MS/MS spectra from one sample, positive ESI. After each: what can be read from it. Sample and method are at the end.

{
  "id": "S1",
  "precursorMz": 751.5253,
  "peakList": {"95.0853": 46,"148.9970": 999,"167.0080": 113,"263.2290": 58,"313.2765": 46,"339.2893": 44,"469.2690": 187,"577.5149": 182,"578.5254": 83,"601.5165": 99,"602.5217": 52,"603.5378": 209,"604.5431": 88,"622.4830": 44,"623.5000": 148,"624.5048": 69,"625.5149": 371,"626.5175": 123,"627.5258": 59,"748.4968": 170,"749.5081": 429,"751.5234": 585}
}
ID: C41H77NaO8P+; most likely C41H77O8P as [M+Na]+. No structure assigned. Class: Glycerophospholipids. Confidence 0.97. Observed at 638 s.
Structure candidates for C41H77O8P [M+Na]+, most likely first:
CCCCCCCCC=CCCCCCCCC(=O)OCC(COP(=O)(O)OCC)OC(=O)CCCCCCCC=CCCCCCCCC, p=30%
CCCCCCCCC=CCCCCCCCC(=O)OCC(COP(=O)(OC)OC)OC(=O)CCCCCCCC=CCCCCCCCC, p=7%
something else, p=63%
Peak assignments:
95.0853 = C7H11+
148.9970 = C2H7NaO4P+
167.0080 = C2H9NaO5P+
339.2893 = C21H39O3+
751.5234 = C41H77NaO8P+ (precursor)

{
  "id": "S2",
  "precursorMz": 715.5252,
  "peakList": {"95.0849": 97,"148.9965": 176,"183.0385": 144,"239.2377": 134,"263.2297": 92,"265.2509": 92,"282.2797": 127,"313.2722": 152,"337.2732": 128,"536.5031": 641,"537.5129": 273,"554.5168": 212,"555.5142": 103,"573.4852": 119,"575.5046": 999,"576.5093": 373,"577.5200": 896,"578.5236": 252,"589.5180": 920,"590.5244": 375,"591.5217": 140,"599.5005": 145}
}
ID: Tentative composition C40H76O8P+. This ion alone may not settle the call. Confidence 0.75. Observed at 610 s.
Peak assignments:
95.0849 = C7H11+
239.2377 = C16H31O+
265.2509 = C18H33O+
313.2722 = C19H37O3+
337.2732 = C21H37O3+
555.5142 = C38H67O2+
573.4852 = C37H65O4+
575.5046 = C37H67O4+
577.5200 = C37H69O4+
589.5180 = C38H69O4+
599.5005 = C39H67O4+

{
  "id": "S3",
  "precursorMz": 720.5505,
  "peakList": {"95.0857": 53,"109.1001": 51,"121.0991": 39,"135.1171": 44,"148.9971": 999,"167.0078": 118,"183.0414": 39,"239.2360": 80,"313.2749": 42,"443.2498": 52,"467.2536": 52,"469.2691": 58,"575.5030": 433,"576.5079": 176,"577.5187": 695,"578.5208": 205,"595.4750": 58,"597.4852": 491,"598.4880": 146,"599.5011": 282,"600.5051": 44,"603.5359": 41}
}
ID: The ion is C39H79NO8P+. Class: Glycerophospholipids. Confidence 0.96. Observed at 645 s.
Peak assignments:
95.0857 = C7H11+
109.1001 = C8H13+
135.1171 = C10H15+
239.2360 = C16H31O+
575.5030 = C37H67O4+
577.5187 = C37H69O4+
597.4852 = C32H70O7P+

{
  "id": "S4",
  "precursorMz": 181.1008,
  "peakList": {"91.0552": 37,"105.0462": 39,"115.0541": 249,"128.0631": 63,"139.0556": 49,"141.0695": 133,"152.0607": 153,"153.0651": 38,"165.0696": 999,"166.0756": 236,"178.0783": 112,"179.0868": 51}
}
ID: Tentative composition C14H13+. This spectrum alone may not be enough to confirm it. Confidence 0.84. Observed at 436 s.
Peak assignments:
115.0541 = C9H7+ loss of C5H6
141.0695 = C11H9+ loss of C3H4
165.0696 = C13H9+ loss of CH4

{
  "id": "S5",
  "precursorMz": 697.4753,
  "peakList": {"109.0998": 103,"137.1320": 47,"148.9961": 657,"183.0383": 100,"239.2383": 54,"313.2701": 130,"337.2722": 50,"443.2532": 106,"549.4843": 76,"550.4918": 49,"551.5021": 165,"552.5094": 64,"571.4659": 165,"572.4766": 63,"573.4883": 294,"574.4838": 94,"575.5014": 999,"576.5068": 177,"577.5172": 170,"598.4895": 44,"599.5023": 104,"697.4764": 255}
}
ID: Likely CCCCCCC=CCCCCCCCC(=O)OC(COC(=O)CCCCCCCCCCCCCCC)COP(=O)(O)OCC or a close isomer (C37H71O8P, [M+Na]+). Class: Glycerophospholipids. This scan alone may not settle the call. Confidence 0.86. Observed at 670 s.
Structure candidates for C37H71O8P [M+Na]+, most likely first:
CCCCCCC=CCCCCCCCC(=O)OC(COC(=O)CCCCCCCCCCCCCCC)COP(=O)(O)OCC, p=39%
CCCCCCCCC=CCCCCCCCC(=O)OC(COC(=O)CCCCCCCCCCCCC)COP(=O)(O)OCC, p=5%
CCCCC=CCCCCCCCC(=O)OC(COC(=O)CCCCCCCCCCCCCCCCC)COP(=O)(O)OCC, p=4%
CCCCCC=CCCCCCCCC(=O)OC(COC(=O)CCCCCCCCCCCCCCCC)COP(=O)(O)OCC, p=3%
something else, p=49%
Peak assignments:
137.1320 = C10H17+
148.9961 = C2H7NaO4P+
571.4659 = C35H64NaO4+
575.5014 = C35H68NaO4+
577.5172 = C35H70NaO4+
599.5023 = C37H68NaO4+ loss of H3PO4
697.4764 = C37H71NaO8P+ (precursor)

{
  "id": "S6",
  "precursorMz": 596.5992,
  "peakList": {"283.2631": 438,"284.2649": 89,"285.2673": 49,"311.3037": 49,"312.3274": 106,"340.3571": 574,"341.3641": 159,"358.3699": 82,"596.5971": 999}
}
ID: Tentative composition C38H78NO3+. Confidence 0.59. Observed at 727 s.
Peak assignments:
283.2631 = C18H35O2+
340.3571 = C22H46NO+
596.5971 = C38H78NO3+ (precursor)

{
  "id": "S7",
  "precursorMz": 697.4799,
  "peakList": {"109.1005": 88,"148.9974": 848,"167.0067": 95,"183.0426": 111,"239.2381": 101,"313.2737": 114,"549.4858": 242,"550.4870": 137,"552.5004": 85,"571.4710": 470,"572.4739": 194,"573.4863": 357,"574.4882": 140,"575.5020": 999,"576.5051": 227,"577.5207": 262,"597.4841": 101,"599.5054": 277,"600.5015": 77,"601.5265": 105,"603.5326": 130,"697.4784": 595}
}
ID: C37H71NaO8P+; most likely C37H71O8P as [M+Na]+. No structure assigned. Class: Glycerophospholipids. Confidence 0.77. Observed at 635 s.
Structure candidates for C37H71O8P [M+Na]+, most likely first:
CCCCCCC=CCCCCCCCC(=O)OC(COC(=O)CCCCCCCCCCCCCCC)COP(=O)(O)OCC, p=30%
CCCCCCCCC=CCCCCCCCC(=O)OC(COC(=O)CCCCCCCCCCCCC)COP(=O)(O)OCC, p=5%
CCCCC=CCCCCCCCC(=O)OC(COC(=O)CCCCCCCCCCCCCCCCC)COP(=O)(O)OCC, p=3%
something else, p=62%
Peak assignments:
109.1005 = C8H13+
148.9974 = C2H7NaO4P+
167.0067 = C2H9NaO5P+
313.2737 = C19H37O3+
571.4710 = C35H64NaO4+
573.4863 = C35H66NaO4+
575.5020 = C35H68NaO4+
697.4784 = C37H71NaO8P+ (precursor)

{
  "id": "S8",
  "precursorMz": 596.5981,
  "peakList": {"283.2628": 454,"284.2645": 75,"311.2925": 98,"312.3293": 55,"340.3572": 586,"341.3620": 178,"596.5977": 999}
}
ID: Tentative composition C38H78NO3+. Confidence 0.59. Observed at 584 s.
Peak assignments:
283.2628 = C18H35O2+
311.2925 = C20H39O2+
340.3572 = C22H46NO+
596.5977 = C38H78NO3+ (precursor)

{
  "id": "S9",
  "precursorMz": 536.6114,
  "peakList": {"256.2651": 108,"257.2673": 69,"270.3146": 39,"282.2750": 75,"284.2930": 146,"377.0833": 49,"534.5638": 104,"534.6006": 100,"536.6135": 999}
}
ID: Tentative composition C37H78N+. Observed at 770 s.

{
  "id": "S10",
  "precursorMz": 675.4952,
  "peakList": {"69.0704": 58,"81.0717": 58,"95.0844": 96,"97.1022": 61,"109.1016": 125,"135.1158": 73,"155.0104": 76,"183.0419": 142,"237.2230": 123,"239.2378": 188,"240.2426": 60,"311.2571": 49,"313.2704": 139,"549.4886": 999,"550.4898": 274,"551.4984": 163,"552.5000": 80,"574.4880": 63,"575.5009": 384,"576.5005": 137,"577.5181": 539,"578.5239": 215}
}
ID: [M+H]+ of C37H71O8P; a weak lead is CCCCCCCCCC=CCCCCCCCC(=O)OC(COC(=O)CCCCCCCCCCCC)COP(=O)(O)OCC or something close to it. Class: Glycerophospholipids. Confidence 0.53. Observed at 630 s.
Structure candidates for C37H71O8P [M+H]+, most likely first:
CCCCCCC=CCCCCCCCC(=O)OC(COC(=O)CCCCCCCCCCCCCCC)COP(=O)(O)OCC, p=30%
CCCCCCCCCC=CCCCCCCCC(=O)OC(COC(=O)CCCCCCCCCCCC)COP(=O)(O)OCC, p=5%
something else, p=65%
Peak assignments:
69.0704 = C5H9+
95.0844 = C7H11+
109.1016 = C8H13+
135.1158 = C10H15+
155.0104 = C3H8O5P+
183.0419 = C5H12O5P+
239.2378 = C16H31O+
311.2571 = C19H35O3+
549.4886 = C35H65O4+
575.5009 = C37H67O4+ loss of H5O4P
577.5181 = C37H69O4+ loss of H3PO4

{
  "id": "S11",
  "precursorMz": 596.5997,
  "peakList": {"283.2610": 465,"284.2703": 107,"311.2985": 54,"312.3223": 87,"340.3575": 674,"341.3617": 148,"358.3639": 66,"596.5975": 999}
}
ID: Tentative composition C38H78NO3+. Confidence 0.59. Observed at 771 s.
Peak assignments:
283.2610 = C18H35O2+
340.3575 = C22H46NO+
596.5975 = C38H78NO3+ (precursor)

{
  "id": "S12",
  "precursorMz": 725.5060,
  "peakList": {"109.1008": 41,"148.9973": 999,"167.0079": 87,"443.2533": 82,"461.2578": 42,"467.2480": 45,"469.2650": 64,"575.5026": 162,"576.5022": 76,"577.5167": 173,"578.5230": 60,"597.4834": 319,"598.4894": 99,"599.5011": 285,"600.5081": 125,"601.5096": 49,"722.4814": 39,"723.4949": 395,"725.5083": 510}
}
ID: C39H75NaO8P+; most likely C39H75O8P as [M+Na]+. No structure assigned. Class: Glycerophospholipids. Confidence 0.97. Observed at 736 s.
Structure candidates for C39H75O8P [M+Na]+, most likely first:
1-palmitoyl-2-oleoyl-glycero-3-phosphoethanol, CCCCCCCCC=CCCCCCCCC(=O)OC(COC(=O)CCCCCCCCCCCCCCC)COP(=O)(O)OCC, p=30%
CCCCCCCCC=CCCCCCCCC(=O)OCC(COP(=O)(O)OCC)OC(=O)CCCCCCCCCCCCCCC, p=11%
something else, p=59%
Peak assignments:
109.1008 = C8H13+
148.9973 = C2H7NaO4P+
167.0079 = C2H9NaO5P+
599.5011 = C37H68NaO4+
725.5083 = C39H75NaO8P+ (precursor)

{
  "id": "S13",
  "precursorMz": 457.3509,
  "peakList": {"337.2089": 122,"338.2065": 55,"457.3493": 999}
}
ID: Tentative composition C24H50NaO6+. This ion alone may not settle the call. Observed at 514 s.

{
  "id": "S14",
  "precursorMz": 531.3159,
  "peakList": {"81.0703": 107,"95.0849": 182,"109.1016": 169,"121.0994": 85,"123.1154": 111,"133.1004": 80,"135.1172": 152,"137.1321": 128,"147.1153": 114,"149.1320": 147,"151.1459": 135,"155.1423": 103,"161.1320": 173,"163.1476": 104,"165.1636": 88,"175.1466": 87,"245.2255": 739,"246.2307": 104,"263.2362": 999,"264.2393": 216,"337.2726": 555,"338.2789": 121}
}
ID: C27H47O10+; most likely C27H46O10 as [M+H]+. No structure assigned. Class: Fatty Acyls. Confidence 0.82. Observed at 435 s.
Structure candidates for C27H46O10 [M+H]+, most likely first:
CCCCCC=CCC=CCCCCCCCC(=O)OCC(O)COC1OC(C(=O)O)C(O)C(O)C1O, p=26%
something else, p=74%
Peak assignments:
81.0703 = C6H9+
95.0849 = C7H11+
109.1016 = C8H13+
133.1004 = C10H13+
135.1172 = C10H15+
137.1321 = C10H17+
149.1320 = C11H17+
155.1423 = C10H19O+
161.1320 = C12H17+
163.1476 = C12H19+
165.1636 = C12H21+
245.2255 = C18H29+
263.2362 = C18H31O+
337.2726 = C21H37O3+

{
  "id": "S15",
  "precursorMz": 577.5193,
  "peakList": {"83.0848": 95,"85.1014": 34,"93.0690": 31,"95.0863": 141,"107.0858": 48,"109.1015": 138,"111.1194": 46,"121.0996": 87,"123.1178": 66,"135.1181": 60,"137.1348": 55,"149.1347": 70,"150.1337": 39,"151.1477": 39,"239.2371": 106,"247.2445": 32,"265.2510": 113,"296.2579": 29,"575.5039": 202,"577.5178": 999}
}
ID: The ion is C37H69O4+. Class: Glycerolipids. Confidence 0.99. Observed at 635 s.
Peak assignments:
83.0848 = C6H11+
85.1014 = C6H13+
93.0690 = C7H9+
95.0863 = C7H11+
107.0858 = C8H11+
109.1015 = C8H13+
151.1477 = C11H19+
239.2371 = C16H31O+
265.2510 = C18H33O+
577.5178 = C37H69O4+ (precursor)

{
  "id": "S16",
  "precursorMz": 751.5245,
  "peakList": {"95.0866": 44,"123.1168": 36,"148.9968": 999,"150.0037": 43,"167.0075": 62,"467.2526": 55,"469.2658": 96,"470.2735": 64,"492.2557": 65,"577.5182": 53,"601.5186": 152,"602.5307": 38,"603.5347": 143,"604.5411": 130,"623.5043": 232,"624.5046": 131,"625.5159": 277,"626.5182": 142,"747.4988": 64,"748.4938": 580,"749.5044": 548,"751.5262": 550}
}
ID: C41H77NaO8P+; most likely C41H77O8P as [M+Na]+. No structure assigned. Class: Glycerophospholipids. Confidence 0.96. Observed at 682 s.
Structure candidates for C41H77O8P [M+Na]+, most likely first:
CCCCCCCCC=CCCCCCCCC(=O)OCC(COP(=O)(O)OCC)OC(=O)CCCCCCCC=CCCCCCCCC, p=30%
CCCCCCCCC=CCCCCCCCC(=O)OCC(COP(=O)(OC)OC)OC(=O)CCCCCCCC=CCCCCCCCC, p=7%
something else, p=63%
Peak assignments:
148.9968 = C2H7NaO4P+
167.0075 = C2H9NaO5P+
467.2526 = C23H41NaO6P+
469.2658 = C23H43NaO6P+
603.5347 = C39H71O4+
751.5262 = C41H77NaO8P+ (precursor)

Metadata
Source given for the study: food metagenome
Instrument: maXis
Study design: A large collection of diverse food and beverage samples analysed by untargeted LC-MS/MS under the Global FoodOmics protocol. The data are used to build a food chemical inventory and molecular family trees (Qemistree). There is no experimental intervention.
Material: artichoke
Method: dilution 1x
Data set: GFOP - subsets - Qemistree
Accession: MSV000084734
